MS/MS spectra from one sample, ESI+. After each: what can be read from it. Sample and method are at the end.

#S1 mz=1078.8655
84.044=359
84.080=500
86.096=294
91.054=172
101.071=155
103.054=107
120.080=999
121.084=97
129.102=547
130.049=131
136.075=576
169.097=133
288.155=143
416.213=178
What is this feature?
Fragments with one fitting formula: 169.097 C8H13N2O2+, 136.075 C8H10NO+, 130.049 C5H8NO3+, 129.102 C6H13N2O+, 120.080 C8H10N+, 103.054 C8H7+, 101.071 C4H9N2O+, 91.054 C7H7+, 86.096 C5H12N+, 84.080 C5H10N+, 84.044 C4H6NO+. Formula: undetermined. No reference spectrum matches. RT 492 s. Collision energy 35.

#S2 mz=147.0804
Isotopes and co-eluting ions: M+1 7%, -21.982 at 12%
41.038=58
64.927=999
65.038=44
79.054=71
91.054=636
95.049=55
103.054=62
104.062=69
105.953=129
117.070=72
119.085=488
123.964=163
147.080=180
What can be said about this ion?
Ion formula probably C10H11O+. RT 581 s. Collision energy 35.

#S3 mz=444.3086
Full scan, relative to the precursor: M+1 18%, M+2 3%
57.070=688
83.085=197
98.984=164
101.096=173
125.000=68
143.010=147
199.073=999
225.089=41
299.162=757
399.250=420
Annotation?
Likely formula C20H43O7P ([M+NH4]+, ion C20H47NO7P+). Class: Organic phosphoric acids and derivatives. Estimated probability 0.88. RT 603 s. Collision energy 35.
Fragment ions: m/z 57.070 C4H9+ | m/z 83.085 C6H11+ | m/z 98.984 H4O4P+ | m/z 101.096 C6H13O+ | m/z 125.000 C2H6O4P+ | m/z 143.010 C2H8O5P+ | m/z 199.073 C6H16O5P+ | m/z 225.089 C8H18O5P+ | m/z 299.162 C12H28O6P+ | m/z 399.250 C18H40O7P+ (loss of C2H7N)

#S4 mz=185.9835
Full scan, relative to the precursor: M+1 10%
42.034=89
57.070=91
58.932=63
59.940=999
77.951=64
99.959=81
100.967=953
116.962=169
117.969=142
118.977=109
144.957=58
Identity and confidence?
Likely inorganic or metal-containing ion. Estimated probability 0.80. RT 527 s. Collision energy 35.

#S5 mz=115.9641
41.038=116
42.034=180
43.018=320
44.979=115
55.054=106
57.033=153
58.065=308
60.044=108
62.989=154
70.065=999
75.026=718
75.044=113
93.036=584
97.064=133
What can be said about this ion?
Formula: undetermined. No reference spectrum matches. RT 640 s. Collision energy 35.

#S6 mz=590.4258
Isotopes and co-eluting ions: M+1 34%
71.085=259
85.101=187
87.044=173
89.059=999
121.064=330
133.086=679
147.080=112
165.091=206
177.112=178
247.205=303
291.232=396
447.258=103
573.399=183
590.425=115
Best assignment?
Tentatively CCCCCCCCCc1ccc(OCCOCCOCCOCCOCCOCCOCCOCCO)cc1 or a related isomer (C31H56O9, [M+NH4]+). Class: Phenol ethers. Estimated probability 0.52. RT 623 s. Collision energy 35.
Fragment ions: m/z 71.085 C5H11+ | m/z 85.101 C6H13+ | m/z 87.044 C4H7O2+ | m/z 121.064 C8H9O+ | m/z 147.080 C10H11O+ | m/z 165.091 C10H13O2+ | m/z 247.205 C17H27O+ | m/z 291.232 C19H31O2+ | m/z 447.258 C22H39O9+ | m/z 573.399 C31H57O9+ (loss of NH3) | m/z 590.425 C31H60NO9+ precursor
Ranked candidates for C31H56O9 [M+NH4]+: CCCCCCCCCc1ccc(OCCOCCOCCOCCOCCOCCOCCOCCO)cc1 0.30 | CCCCCCC(C)(C)c1ccc(OCCOCCOCCOCCOCCOCCOCCOCCO)cc1 0.20 | other 0.50

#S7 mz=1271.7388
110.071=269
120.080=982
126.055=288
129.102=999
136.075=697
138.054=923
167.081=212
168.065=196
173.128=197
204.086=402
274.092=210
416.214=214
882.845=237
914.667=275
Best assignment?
Fragments with one fitting formula: 168.065 C8H10NO3+, 167.081 C8H11N2O2+, 138.054 C7H8NO2+, 136.075 C8H10NO+, 129.102 C6H13N2O+, 126.055 C6H8NO2+, 120.080 C8H10N+, 110.071 C5H8N3+. Formula: undetermined. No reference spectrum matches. RT 502 s. Collision energy 35.

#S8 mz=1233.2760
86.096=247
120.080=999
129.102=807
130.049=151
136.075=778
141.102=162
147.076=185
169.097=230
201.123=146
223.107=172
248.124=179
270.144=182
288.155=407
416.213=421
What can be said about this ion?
Fragments with one fitting formula: 169.097 C8H13N2O2+, 147.076 C5H11N2O3+, 141.102 C7H13N2O+, 136.075 C8H10NO+, 130.049 C5H8NO3+, 129.102 C6H13N2O+, 120.080 C8H10N+, 86.096 C5H12N+. Formula: undetermined. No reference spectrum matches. The spectrum may be mixed. RT 493 s. Collision energy 35.

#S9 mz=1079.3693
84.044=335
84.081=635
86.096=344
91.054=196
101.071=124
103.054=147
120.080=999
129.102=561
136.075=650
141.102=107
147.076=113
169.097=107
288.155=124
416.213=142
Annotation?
Fragments with one fitting formula: 169.097 C8H13N2O2+, 147.076 C5H11N2O3+, 141.102 C7H13N2O+, 136.075 C8H10NO+, 129.102 C6H13N2O+, 120.080 C8H10N+, 103.054 C8H7+, 101.071 C4H9N2O+, 91.054 C7H7+, 86.096 C5H12N+, 84.081 C5H10N+, 84.044 C4H6NO+. Formula: undetermined. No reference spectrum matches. The spectrum may be mixed. RT 495 s. Collision energy 35.

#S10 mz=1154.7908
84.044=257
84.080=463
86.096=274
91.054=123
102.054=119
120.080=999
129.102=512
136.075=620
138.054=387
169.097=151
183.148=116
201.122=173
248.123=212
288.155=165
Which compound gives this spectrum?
Fragments with one fitting formula: 169.097 C8H13N2O2+, 138.054 C7H8NO2+, 136.075 C8H10NO+, 129.102 C6H13N2O+, 120.080 C8H10N+, 102.054 C4H8NO2+, 91.054 C7H7+, 86.096 C5H12N+, 84.080 C5H10N+, 84.044 C4H6NO+. Formula: undetermined. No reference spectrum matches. RT 498 s. Collision energy 35.

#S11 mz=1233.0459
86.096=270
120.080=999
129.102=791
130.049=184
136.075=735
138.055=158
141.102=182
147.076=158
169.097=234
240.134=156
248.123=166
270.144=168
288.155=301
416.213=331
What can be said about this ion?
Fragments with one fitting formula: 169.097 C8H13N2O2+, 147.076 C5H11N2O3+, 141.102 C7H13N2O+, 138.055 C7H8NO2+, 136.075 C8H10NO+, 130.049 C5H8NO3+, 129.102 C6H13N2O+, 120.080 C8H10N+, 86.096 C5H12N+. Formula: undetermined. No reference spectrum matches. RT 508 s. Collision energy 35.

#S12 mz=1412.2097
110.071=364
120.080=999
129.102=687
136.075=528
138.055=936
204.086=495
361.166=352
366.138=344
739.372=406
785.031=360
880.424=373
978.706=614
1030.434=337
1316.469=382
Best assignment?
Fragments with one fitting formula: 138.055 C7H8NO2+, 136.075 C8H10NO+, 129.102 C6H13N2O+, 120.080 C8H10N+, 110.071 C5H8N3+. Formula: undetermined. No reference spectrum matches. RT 505 s. Collision energy 35.

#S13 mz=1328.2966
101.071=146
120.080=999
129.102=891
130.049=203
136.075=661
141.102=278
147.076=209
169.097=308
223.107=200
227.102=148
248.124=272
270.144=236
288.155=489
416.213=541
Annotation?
Fragments with one fitting formula: 169.097 C8H13N2O2+, 147.076 C5H11N2O3+, 141.102 C7H13N2O+, 136.075 C8H10NO+, 130.049 C5H8NO3+, 129.102 C6H13N2O+, 120.080 C8H10N+, 101.071 C4H9N2O+. Formula: undetermined. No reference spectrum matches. The spectrum may be mixed. RT 492 s. Collision energy 35.

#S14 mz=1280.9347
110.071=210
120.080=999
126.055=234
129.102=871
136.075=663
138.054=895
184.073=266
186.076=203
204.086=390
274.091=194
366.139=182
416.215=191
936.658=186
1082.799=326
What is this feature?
Fragments with one fitting formula: 138.054 C7H8NO2+, 136.075 C8H10NO+, 129.102 C6H13N2O+, 126.055 C6H8NO2+, 120.080 C8H10N+, 110.071 C5H8N3+. Formula: undetermined. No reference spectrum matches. RT 503 s. Collision energy 35.

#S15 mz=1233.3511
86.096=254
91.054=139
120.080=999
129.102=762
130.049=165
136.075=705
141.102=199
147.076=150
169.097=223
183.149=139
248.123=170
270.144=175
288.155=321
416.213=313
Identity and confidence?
Fragments with one fitting formula: 169.097 C8H13N2O2+, 147.076 C5H11N2O3+, 141.102 C7H13N2O+, 136.075 C8H10NO+, 130.049 C5H8NO3+, 129.102 C6H13N2O+, 120.080 C8H10N+, 91.054 C7H7+, 86.096 C5H12N+. Formula: undetermined. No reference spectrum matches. The spectrum may be mixed. RT 493 s. Collision energy 35.

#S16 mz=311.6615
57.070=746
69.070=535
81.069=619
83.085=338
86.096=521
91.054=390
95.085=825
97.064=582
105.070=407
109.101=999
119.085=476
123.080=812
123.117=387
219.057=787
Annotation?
Fragments with one fitting formula: 109.101 C8H13+, 105.070 C8H9+, 97.064 C6H9O+, 95.085 C7H11+, 91.054 C7H7+, 86.096 C5H12N+, 83.085 C6H11+, 81.069 C6H9+, 69.070 C5H9+, 57.070 C4H9+. Formula: undetermined. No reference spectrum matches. The spectrum may be mixed. RT 629 s. Collision energy 35.

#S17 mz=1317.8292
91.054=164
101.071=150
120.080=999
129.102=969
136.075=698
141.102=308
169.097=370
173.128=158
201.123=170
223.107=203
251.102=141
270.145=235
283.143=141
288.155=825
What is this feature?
Fragments with one fitting formula: 173.128 C8H17N2O2+, 169.097 C8H13N2O2+, 141.102 C7H13N2O+, 136.075 C8H10NO+, 129.102 C6H13N2O+, 120.080 C8H10N+, 101.071 C4H9N2O+, 91.054 C7H7+. Formula: undetermined. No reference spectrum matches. RT 494 s. Collision energy 35.

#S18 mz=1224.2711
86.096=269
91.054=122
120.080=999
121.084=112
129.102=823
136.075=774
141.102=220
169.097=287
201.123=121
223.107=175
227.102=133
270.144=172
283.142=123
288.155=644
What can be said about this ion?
Fragments with one fitting formula: 169.097 C8H13N2O2+, 141.102 C7H13N2O+, 136.075 C8H10NO+, 129.102 C6H13N2O+, 120.080 C8H10N+, 91.054 C7H7+, 86.096 C5H12N+. Formula: undetermined. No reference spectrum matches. The spectrum may be mixed. RT 490 s. Collision energy 35.

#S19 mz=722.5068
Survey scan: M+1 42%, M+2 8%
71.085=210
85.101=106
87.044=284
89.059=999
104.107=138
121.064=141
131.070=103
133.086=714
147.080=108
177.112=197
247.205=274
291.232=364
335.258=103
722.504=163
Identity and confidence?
Tentatively CCCCCCCCCc1ccc(OCCOCCOCCOCCOCCOCCOCCOCCOCCOCCOCCO)cc1 or a related isomer (C37H68O12, [M+NH4]+). Class: Phenol ethers. Estimated probability 0.52. RT 621 s. Collision energy 35.
Fragment ions: m/z 71.085 C5H11+ | m/z 85.101 C6H13+ | m/z 87.044 C4H7O2+ | m/z 89.059 C4H9O2+ | m/z 121.064 C8H9O+ | m/z 131.070 C6H11O3+ | m/z 133.086 C6H13O3+ | m/z 147.080 C10H11O+ | m/z 177.112 C8H17O4+ | m/z 247.205 C17H27O+ | m/z 291.232 C19H31O2+ | m/z 335.258 C21H35O3+ | m/z 722.504 C37H72NO12+ precursor
Ranked candidates for C37H68O12 [M+NH4]+: CCCCCCCCCc1ccc(OCCOCCOCCOCCOCCOCCOCCOCCOCCOCCOCCO)cc1 0.37 | CCCCCCC(C)(C)c1ccc(OCCOCCOCCOCCOCCOCCOCCOCCOCCOCCOCCO)cc1 0.11 | CCC(C)CCC(CC)c1ccc(OCCOCCOCCOCCOCCOCCOCCOCCOCCOCCOCCO)cc1 0.06 | other 0.46

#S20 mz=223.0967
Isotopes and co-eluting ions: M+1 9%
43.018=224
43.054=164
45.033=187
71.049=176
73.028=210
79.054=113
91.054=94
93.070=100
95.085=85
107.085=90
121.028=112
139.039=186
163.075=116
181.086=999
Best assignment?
The ion is C12H15O4+. Estimated probability 0.99. RT 503 s. Collision energy 35.
Fragment ions: m/z 43.018 C2H3O+ | m/z 43.054 C3H7+ | m/z 45.033 C2H5O+ | m/z 71.049 C4H7O+ | m/z 73.028 C3H5O2+ | m/z 79.054 C6H7+ | m/z 91.054 C7H7+ | m/z 93.070 C7H9+ | m/z 95.085 C7H11+ | m/z 107.085 C8H11+ | m/z 121.028 C7H5O2+ | m/z 139.039 C7H7O3+ (loss of C5H8O) | m/z 163.075 C10H11O2+ (loss of C2H4O2) | m/z 181.086 C10H13O3+ (loss of C2H2O)
Ranked candidates: CMPF, CCCc1oc(CCC(=O)O)c(C(=O)O)c1C as [M+H-H2O]+ 0.22 | CC(=O)OC1=C(C)C(=O)C=C(C(C)C)C1=O as [M+H]+ 0.05 | CC(=O)OC1=C(C(C)C)C(=O)C=C(C)C1=O as [M+H]+ 0.05 | other 0.68

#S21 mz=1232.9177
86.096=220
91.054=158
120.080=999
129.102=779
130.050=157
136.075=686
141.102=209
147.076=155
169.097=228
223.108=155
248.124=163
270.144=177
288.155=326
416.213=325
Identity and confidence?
Fragments with one fitting formula: 169.097 C8H13N2O2+, 147.076 C5H11N2O3+, 141.102 C7H13N2O+, 136.075 C8H10NO+, 130.050 C5H8NO3+, 129.102 C6H13N2O+, 120.080 C8H10N+, 91.054 C7H7+, 86.096 C5H12N+. Formula: undetermined. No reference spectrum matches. The spectrum may be mixed. RT 494 s. Collision energy 35.

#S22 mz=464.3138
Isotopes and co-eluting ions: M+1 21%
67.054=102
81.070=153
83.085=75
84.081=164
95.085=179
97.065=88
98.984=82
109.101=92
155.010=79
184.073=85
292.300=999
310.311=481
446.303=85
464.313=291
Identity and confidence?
The ion is C23H47NO6P+. RT 637 s. Collision energy 35.

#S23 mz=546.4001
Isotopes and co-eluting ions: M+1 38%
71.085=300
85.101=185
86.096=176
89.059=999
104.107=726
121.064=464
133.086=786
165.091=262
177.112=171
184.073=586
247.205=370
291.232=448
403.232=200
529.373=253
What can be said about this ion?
Mass differences fit NH3 to 529.373. Ranked ion formulas (unconfirmed): C29H56NO8+ (score 0.87, explains 81%). Under C29H56NO8+: peaks explained: 529.373 C29H53O8+, 403.232 C20H35O8+, 291.232 C19H31O2+, 247.205 C17H27O+, 165.091 C10H13O2+, 121.064 C8H9O+, 85.101 C6H13+, 71.085 C5H11+. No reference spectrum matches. RT 625 s. Collision energy 35.

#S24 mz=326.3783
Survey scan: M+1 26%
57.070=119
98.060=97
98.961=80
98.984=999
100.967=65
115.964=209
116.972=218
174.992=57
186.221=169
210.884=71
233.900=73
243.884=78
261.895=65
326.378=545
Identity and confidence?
Ion formula probably C22H48N+. The call may need more than this one scan. Much of the strong signal is not assigned to this ion. RT 567 s. Collision energy 35.

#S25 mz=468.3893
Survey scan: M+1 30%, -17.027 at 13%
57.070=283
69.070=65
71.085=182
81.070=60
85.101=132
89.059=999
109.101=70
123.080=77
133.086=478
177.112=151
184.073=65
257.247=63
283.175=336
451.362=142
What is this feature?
Tentatively Hexaethylene glycol monododecyl ether, CCCCCCCCCCCCOCCOCCOCCOCCOCCOCCO or a related isomer (C24H50O7, [M+NH4]+). Class: Organooxygen compounds. Estimated probability 0.55. RT 640 s. Collision energy 35.
Fragment ions: m/z 57.070 C4H9+ | m/z 69.070 C5H9+ | m/z 71.085 C5H11+ | m/z 81.070 C6H9+ | m/z 85.101 C6H13+ | m/z 109.101 C8H13+ | m/z 123.080 C8H11O+ | m/z 257.247 C16H33O2+ | m/z 283.175 C12H27O7+ | m/z 451.362 C24H51O7+ (loss of NH3)
Ranked candidates for C24H50O7 [M+NH4]+: Hexaethylene glycol monododecyl ether, CCCCCCCCCCCCOCCOCCOCCOCCOCCOCCO 0.55 | other 0.45

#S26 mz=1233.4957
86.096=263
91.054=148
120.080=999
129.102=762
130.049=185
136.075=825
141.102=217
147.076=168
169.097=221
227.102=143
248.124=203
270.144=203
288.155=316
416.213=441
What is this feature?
Fragments with one fitting formula: 169.097 C8H13N2O2+, 147.076 C5H11N2O3+, 141.102 C7H13N2O+, 136.075 C8H10NO+, 130.049 C5H8NO3+, 129.102 C6H13N2O+, 120.080 C8H10N+, 91.054 C7H7+, 86.096 C5H12N+. Formula: undetermined. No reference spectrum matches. The spectrum may be mixed. RT 495 s. Collision energy 35.

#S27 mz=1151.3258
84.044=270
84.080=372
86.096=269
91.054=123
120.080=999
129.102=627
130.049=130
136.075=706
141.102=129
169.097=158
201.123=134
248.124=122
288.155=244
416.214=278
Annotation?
Fragments with one fitting formula: 169.097 C8H13N2O2+, 141.102 C7H13N2O+, 136.075 C8H10NO+, 130.049 C5H8NO3+, 129.102 C6H13N2O+, 120.080 C8H10N+, 91.054 C7H7+, 86.096 C5H12N+, 84.080 C5H10N+, 84.044 C4H6NO+. Formula: undetermined. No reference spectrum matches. RT 495 s. Collision energy 35.

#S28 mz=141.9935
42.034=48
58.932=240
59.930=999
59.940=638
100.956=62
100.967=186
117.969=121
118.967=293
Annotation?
Likely inorganic or metal-containing ion. Estimated probability 0.80. The spectrum may be mixed. RT 646 s. Collision energy 35.

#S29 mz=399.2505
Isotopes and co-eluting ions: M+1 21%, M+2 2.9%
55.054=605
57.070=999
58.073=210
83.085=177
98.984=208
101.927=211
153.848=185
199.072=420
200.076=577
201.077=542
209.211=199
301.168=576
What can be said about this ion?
Tentatively Tri(butoxyethyl)phosphate, CCCCOCCOP(=O)(OCCOCCCC)OCCOCCCC (C18H39O7P, [M+H]+). RT 604 s. Collision energy 35.

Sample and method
Species: Homo sapiens
Instrument: Thermo Orbitrap Fusion Lumos Tribrid
Clinical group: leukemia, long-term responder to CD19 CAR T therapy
Method: reversed-phase positive
Material: bone marrow serum
Time: day 28 after CAR T infusion
Treatment: CD19 CAR T cell therapy
Sample metadata: sample source: Bone marrow serum
Data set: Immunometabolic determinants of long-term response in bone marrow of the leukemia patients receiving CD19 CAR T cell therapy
